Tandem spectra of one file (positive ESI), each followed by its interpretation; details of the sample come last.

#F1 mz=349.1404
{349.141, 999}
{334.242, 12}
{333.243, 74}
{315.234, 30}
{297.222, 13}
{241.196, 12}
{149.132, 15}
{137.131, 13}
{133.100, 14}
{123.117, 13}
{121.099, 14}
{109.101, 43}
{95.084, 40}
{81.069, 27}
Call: Composition C20H22NaO4+; not identified further. Another ion of the same compound would help confirm this. Eluted at 8.0 min.

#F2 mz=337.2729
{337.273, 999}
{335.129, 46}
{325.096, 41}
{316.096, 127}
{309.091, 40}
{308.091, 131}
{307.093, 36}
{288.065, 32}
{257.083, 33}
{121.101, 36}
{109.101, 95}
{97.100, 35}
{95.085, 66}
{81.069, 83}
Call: Composition C21H37O3+; not identified further. This scan alone may not settle the call. Eluted at 8.0 min.

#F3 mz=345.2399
{345.240, 440} precursor
{343.223, 133}
{261.180, 73}
{244.176, 144}
{243.171, 999} C15H24NaO+
{203.178, 101} C15H23+
{183.101, 83} C10H15O3+
{163.150, 123}
{147.117, 105} C11H15+
{125.057, 905} C5H10NaO2+
{107.084, 73}
{95.085, 69} C7H11+
{81.069, 89} C6H9+
{81.030, 607} C3H6NaO+
Call: C20H34NaO3+; most likely C20H34O3 as [M+Na]+. No structure assigned. Eluted at 7.8 min.
Ranked candidates for C20H34O3 [M+Na]+: 0.11 CC(C)CC(=O)OC1CC2(C)OC(C)(C)C1CC1C(C)CCC12 | 0.05 CC1=CCC2(C)CCC(O)(C(C)C)C2C(OC(=O)CC(C)C)C1 | 0.04 CCC(C)C(=O)OC(C)(C)C12CC3CC(C1)C(C(C)(C)O)(C3)C2 | 0.80 other

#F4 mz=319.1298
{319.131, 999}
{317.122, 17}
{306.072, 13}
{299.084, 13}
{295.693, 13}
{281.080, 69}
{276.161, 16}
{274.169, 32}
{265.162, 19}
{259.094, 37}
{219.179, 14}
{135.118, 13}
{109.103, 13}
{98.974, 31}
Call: Composition C19H20NaO3+; not identified further. Another ion of the same compound would help confirm this. Eluted at 7.8 min.

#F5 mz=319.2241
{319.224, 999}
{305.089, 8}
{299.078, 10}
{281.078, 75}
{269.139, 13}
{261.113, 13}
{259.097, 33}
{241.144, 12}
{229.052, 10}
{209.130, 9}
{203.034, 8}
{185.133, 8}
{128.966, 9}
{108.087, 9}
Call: Composition C18H32NaO3+; not identified further. Another ion of the same compound would help confirm this. Eluted at 7.8 min.

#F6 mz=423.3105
{299.261, 49}
{263.200, 57} C17H27O2+
{219.175, 82}
{202.165, 68}
{201.163, 222} C15H21+
{162.137, 178}
{161.132, 999} C12H17+
{159.114, 82}
{145.100, 71} C11H13+
{119.086, 111} C9H11+
{105.069, 107} C8H9+
{81.067, 47}
Call: Tentative composition C25H43O5+. Eluted at 7.8 min.

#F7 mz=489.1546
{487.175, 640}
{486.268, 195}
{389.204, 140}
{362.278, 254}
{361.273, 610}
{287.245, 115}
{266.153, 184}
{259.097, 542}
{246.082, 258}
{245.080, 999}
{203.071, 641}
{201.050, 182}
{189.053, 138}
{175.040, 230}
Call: Composition C28H25O8+; not identified further. This scan alone may not settle the call. Eluted at 8.0 min.

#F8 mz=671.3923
{350.146, 139}
{349.142, 999} C22H21O4+
{346.243, 97}
{345.240, 229}
{343.225, 59} C22H31O3+
{243.173, 68} C17H23O+
Call: Tentative composition C38H51N6O5+. This scan alone may not settle the call. Eluted at 8.0 min.

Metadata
Organism: Citrus sinensis
Instrument: maXis 4G
Study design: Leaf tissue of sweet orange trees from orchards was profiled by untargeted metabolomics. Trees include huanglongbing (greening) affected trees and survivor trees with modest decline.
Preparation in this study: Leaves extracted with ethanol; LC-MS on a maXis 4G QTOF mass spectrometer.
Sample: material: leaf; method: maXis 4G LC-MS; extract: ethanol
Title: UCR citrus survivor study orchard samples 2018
